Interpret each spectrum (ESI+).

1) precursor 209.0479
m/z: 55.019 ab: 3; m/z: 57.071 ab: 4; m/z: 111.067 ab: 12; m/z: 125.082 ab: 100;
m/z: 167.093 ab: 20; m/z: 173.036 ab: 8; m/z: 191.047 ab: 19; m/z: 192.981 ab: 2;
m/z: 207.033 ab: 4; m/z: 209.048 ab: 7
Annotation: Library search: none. No formula scored well. Low-mass fragments fit 111.067 C4H7N4+. RT 914 s.

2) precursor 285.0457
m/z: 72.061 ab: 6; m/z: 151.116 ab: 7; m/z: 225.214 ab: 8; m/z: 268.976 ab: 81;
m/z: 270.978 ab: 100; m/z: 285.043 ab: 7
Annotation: Likely inorganic or metal-containing ion. (p = 0.80). RT 915 s.

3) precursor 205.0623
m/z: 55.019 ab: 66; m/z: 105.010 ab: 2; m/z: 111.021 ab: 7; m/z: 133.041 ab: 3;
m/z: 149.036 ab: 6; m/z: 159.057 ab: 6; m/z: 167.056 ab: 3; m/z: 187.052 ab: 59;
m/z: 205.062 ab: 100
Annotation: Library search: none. Formula candidates: C8H14O4P+ 0.34; C13H10NaO+ 0.17. Neutral losses: H2O to 187.052. Low-mass fragments fit 55.019 C3H3O+. RT 914 s.

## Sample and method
Instrument: Q Exactive HF
Run type: blank
Title: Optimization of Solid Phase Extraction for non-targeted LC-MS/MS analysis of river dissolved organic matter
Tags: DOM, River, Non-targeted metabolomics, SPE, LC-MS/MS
